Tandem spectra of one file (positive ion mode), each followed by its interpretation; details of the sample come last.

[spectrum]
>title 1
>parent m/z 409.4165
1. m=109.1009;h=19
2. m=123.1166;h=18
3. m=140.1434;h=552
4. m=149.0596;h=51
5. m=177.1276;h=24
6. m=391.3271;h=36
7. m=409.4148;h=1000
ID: Small ions: 140.1434 C9H18N+. Tentative formulas, best first: C26H53N2O+ (63% of fragment height). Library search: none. Retention 1589 s.

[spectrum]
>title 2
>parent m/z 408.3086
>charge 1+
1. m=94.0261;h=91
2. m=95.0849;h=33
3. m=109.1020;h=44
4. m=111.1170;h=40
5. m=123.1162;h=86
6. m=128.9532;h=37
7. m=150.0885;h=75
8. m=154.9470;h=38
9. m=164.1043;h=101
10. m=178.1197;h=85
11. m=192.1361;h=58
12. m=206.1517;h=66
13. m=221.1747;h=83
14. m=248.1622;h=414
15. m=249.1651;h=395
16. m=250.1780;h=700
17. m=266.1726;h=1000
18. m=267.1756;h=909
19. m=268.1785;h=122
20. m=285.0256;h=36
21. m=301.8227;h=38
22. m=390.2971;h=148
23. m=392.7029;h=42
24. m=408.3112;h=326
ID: Mass differences fit H2O to 390.2971. Small ions: 123.1162 C9H15+. Formula: undetermined. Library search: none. Retention 1620 s.

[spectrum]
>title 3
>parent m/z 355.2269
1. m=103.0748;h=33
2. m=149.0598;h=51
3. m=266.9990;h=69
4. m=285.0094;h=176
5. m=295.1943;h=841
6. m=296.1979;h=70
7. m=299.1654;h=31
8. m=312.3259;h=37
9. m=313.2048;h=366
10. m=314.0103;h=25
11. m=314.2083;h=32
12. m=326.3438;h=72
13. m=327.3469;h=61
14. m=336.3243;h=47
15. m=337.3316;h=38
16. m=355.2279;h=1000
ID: Likely siloxane background ion. A better scan would help confirm this. Confidence 0.93. Retention 1573 s.

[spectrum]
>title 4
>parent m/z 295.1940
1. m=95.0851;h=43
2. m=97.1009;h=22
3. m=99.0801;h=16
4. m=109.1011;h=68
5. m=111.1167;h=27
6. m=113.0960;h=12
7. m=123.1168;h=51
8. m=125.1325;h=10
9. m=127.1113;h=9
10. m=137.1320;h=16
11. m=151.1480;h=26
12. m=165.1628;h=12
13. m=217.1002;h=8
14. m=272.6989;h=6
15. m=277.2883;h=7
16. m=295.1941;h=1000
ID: Tentative formulas, best first: C14H31O4S+ (83% of fragment height). Top candidate: [M+H]+ of C14H30O4S. Under C14H31O4S+: main product ions: 165.1628 C12H21+, 151.1480 C11H19+, 137.1320 C10H17+, 127.1113 C8H15O+, 125.1325 C9H17+, 123.1168 C9H15+, 113.0960 C7H13O+, 111.1167 C8H15+, 109.1011 C8H13+, 99.0801 C6H11O+, 97.1009 C7H13+, 95.0851 C7H11+. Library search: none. Retention 1596 s.

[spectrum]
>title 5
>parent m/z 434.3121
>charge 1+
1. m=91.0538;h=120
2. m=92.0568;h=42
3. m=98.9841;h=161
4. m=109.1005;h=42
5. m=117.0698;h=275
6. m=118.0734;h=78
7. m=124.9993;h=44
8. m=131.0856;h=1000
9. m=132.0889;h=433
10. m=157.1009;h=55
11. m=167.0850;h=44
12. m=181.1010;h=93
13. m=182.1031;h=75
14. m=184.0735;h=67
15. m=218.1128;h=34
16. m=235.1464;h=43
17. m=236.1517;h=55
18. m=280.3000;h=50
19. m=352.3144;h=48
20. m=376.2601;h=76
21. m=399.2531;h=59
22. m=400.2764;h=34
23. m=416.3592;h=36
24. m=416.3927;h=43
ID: Small ions: 157.1009 C12H13+, 131.0856 C10H11+, 117.0698 C9H9+, 91.0538 C7H7+. Formula: undetermined. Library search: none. Retention 1524 s.

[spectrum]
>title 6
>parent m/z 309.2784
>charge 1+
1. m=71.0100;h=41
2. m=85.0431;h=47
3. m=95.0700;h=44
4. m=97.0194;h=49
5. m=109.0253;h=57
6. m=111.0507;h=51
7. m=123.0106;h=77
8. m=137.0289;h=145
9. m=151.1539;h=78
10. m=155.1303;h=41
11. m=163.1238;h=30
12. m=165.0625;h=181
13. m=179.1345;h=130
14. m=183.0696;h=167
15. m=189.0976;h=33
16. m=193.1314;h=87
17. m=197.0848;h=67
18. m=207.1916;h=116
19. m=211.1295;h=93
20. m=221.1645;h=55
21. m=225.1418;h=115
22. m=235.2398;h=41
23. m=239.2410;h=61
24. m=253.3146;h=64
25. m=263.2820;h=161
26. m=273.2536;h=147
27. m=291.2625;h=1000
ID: Best ion formula, uncertain: C20H37O2+. Much of the strong signal is not assigned to this ion. Retention 1629 s.

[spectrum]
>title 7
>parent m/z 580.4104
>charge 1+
1. m=291.1942;h=101
2. m=301.2113;h=455 C15H29N2O4+
3. m=302.2147;h=100
4. m=375.2515;h=79
5. m=376.2596;h=237 C21H34N3O3+
6. m=412.2955;h=143 C25H38N3O2+
7. m=440.2905;h=382 C26H38N3O3+
8. m=496.3532;h=1000 C30H46N3O3+
9. m=524.3484;h=244 C31H46N3O4+
10. m=580.4110;h=229 C35H54N3O4+ precursor
ID: Best ion formula, uncertain: C35H54N3O4+. Confidence 0.61. Retention 1549 s.

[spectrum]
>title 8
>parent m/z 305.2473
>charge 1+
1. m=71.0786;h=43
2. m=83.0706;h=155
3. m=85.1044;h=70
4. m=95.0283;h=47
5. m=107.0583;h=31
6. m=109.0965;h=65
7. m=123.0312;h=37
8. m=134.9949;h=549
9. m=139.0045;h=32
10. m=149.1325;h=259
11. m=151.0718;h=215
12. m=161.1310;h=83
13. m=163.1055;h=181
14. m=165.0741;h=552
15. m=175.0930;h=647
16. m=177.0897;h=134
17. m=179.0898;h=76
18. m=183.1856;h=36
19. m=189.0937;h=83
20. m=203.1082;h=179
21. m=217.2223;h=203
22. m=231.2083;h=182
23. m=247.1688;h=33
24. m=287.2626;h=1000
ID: Best ion formula, uncertain: C20H33O2+. Much of the strong signal is not assigned to this ion. Retention 1547 s.

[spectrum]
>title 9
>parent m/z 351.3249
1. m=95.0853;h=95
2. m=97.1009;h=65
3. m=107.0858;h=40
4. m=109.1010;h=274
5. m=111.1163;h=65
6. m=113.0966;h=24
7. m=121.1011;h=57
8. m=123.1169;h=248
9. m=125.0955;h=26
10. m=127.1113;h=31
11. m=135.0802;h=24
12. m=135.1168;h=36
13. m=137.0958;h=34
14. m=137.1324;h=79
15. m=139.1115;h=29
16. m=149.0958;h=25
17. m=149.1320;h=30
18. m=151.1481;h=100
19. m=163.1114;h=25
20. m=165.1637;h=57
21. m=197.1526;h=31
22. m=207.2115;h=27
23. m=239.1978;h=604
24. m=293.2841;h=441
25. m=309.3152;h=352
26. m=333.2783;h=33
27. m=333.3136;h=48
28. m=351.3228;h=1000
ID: Mass differences fit C2H2O to 309.3152. Small ions: 165.1637 C12H21+, 151.1481 C11H19+, 137.1324 C10H17+, 137.0958 C9H13O+, 135.1168 C10H15+, 123.1169 C9H15+, 121.1011 C9H13+, 111.1163 C8H15+, 109.1010 C8H13+, 107.0858 C8H11+, 97.1009 C7H13+, 95.0853 C7H11+. Formula: undetermined. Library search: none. Retention 1508 s.

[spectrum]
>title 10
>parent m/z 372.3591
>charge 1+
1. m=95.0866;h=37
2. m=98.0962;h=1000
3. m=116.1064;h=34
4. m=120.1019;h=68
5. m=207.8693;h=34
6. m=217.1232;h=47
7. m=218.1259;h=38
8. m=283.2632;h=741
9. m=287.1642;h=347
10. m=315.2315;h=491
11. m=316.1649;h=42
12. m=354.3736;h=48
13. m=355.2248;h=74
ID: Small ions: 120.1019 C5H14NO2+, 98.0962 C6H12N+. Formula: undetermined. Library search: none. Retention 1560 s.

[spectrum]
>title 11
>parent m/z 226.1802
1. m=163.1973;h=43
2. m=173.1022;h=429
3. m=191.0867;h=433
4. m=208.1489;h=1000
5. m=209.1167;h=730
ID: The ion is C13H24NO2+. A better scan would help confirm this. Much of the strong signal is not assigned to this ion. Retention 1619 s.

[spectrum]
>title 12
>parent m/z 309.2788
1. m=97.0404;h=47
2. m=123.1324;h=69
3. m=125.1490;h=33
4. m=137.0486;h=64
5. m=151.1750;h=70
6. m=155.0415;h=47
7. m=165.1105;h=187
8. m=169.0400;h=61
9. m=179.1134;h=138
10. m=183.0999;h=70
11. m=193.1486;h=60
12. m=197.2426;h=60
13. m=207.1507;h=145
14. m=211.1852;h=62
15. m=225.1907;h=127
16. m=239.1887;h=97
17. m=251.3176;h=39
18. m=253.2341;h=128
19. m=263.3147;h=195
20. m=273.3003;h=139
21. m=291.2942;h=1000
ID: Best ion formula, uncertain: C20H37O2+. Much of the strong signal is not assigned to this ion. Retention 1568 s.

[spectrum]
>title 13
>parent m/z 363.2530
1. m=97.1006;h=85 C7H13+
2. m=98.0519;h=48
3. m=98.1033;h=49
4. m=109.1006;h=247 C8H13+
5. m=111.0046;h=184
6. m=111.0899;h=59
7. m=111.1162;h=120 C8H15+
8. m=121.1006;h=111 C9H13+
9. m=123.0798;h=90 C8H11O+
10. m=123.1166;h=197 C9H15+
11. m=125.0958;h=65 C8H13O+
12. m=131.8495;h=53
13. m=137.0959;h=144 C9H13O+
14. m=137.1335;h=75
15. m=139.1109;h=75 C9H15O+
16. m=149.0233;h=1000 C8H5O3+
17. m=149.1322;h=71 C11H17+
18. m=151.1484;h=62 C11H19+
19. m=167.1076;h=92
20. m=175.1127;h=62
21. m=239.7311;h=50
22. m=245.1415;h=56
23. m=251.1976;h=93
24. m=265.2358;h=57
25. m=305.2846;h=113
26. m=307.1125;h=71
27. m=345.2756;h=226
28. m=345.3177;h=139
ID: Ion C22H35O4+, likely [M+H]+ of C22H34O4; structure open. Likely class: Benzene and substituted derivatives. Confidence 0.75. Retention 1601 s.

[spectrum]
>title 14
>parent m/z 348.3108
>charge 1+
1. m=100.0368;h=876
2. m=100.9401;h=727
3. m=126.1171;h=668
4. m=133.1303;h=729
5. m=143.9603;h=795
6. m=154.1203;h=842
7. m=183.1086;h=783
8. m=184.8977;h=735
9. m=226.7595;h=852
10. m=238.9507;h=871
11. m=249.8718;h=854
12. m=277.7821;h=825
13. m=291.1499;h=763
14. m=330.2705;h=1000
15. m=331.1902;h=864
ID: Best ion formula, uncertain: C19H42NO4+. A better scan would help confirm this. Retention 1515 s.

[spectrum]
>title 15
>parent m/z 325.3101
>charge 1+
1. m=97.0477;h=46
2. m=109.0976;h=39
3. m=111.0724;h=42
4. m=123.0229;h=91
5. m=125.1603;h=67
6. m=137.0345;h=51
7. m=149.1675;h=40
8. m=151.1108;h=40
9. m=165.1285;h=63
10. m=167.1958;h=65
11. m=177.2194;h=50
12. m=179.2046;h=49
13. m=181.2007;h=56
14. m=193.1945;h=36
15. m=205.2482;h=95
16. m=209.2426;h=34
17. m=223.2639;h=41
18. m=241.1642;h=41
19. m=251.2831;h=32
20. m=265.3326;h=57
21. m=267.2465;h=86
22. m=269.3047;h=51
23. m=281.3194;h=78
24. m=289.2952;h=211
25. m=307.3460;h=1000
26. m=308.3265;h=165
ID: The ion is C21H41O2+. A better scan would help confirm this. Much of the strong signal is not assigned to this ion. Retention 1570 s.

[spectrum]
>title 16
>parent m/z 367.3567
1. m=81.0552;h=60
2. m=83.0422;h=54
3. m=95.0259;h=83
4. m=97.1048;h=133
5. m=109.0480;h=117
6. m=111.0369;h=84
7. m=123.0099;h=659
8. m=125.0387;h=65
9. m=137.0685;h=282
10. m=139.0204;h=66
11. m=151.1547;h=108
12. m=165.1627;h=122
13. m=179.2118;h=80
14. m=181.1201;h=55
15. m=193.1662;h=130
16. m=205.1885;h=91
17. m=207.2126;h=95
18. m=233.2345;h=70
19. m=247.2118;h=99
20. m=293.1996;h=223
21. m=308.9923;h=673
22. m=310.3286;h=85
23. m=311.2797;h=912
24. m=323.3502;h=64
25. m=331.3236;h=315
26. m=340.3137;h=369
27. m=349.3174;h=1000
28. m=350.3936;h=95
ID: Best ion formula, uncertain: C24H47O2+. Much of the strong signal is not assigned to this ion. Retention 1586 s.

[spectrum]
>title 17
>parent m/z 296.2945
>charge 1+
1. m=90.0825;h=5
2. m=95.0850;h=11 C7H11+
3. m=96.0448;h=5
4. m=96.9345;h=6
5. m=97.1010;h=138 C7H13+
6. m=99.0806;h=8 C6H11O+
7. m=100.0755;h=7 C5H10NO+
8. m=105.0842;h=5
9. m=109.1016;h=16 C8H13+
10. m=111.1167;h=104 C8H15+
11. m=114.0914;h=32 C6H12NO+
12. m=123.1173;h=16 C9H15+
13. m=125.1326;h=33 C9H17+
14. m=128.1070;h=39 C7H14NO+
15. m=139.1485;h=7 C10H19+
16. m=142.1226;h=53 C8H16NO+
17. m=156.1383;h=51 C9H18NO+
18. m=170.1543;h=62 C10H20NO+
19. m=184.1700;h=54 C11H22NO+
20. m=198.1853;h=58 C12H24NO+
21. m=212.2014;h=45 C13H26NO+
22. m=226.2171;h=45 C14H28NO+
23. m=240.2325;h=34 C15H30NO+
24. m=247.2427;h=7 C18H31+
25. m=254.2477;h=15 C16H32NO+
26. m=268.2988;h=22 C18H38N+
27. m=278.2844;h=8 C19H36N+
28. m=296.2946;h=1000 C19H38NO+ precursor
ID: Ion C19H38NO+, likely [M+H]+ of C19H37NO; structure open. Confidence 0.96. Retention 1531 s.

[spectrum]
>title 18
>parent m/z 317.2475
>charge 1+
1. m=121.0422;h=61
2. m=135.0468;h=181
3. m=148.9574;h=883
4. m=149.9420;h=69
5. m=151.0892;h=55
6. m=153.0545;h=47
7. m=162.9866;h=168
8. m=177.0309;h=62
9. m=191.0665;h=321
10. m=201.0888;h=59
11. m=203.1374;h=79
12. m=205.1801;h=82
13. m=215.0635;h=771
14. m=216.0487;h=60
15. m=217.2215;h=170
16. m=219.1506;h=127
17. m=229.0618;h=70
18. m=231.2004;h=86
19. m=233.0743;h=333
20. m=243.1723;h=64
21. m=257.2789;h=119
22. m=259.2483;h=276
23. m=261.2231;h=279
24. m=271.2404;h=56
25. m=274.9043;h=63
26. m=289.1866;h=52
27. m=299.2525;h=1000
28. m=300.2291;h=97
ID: The ion is C21H33O2+. A better scan would help confirm this. Much of the strong signal is not assigned to this ion. Retention 1535 s.

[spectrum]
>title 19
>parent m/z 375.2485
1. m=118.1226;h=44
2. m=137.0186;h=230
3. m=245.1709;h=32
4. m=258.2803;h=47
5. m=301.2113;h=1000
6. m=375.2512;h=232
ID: Tentative formulas, best first: C18H35N2O6+ (79% of fragment height). Top candidate: [M+H]+ of C18H34N2O6. Under C18H35N2O6+: peaks explained: 301.2113 C15H29N2O4+, 137.0186 C2H5N2O5+, 118.1226 C6H16NO+. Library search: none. Retention 1532 s.

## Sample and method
Sample origin: Homo sapiens
MS platform: LTQ Orbitrap Velos
Sample: treatment: icMERS-CoV infection; time: 0 h; material: primary lung fibroblasts; method: lipidomics LC-MS/MS, positive mode, HSS T3, LTQ Orbitrap Velos
Title: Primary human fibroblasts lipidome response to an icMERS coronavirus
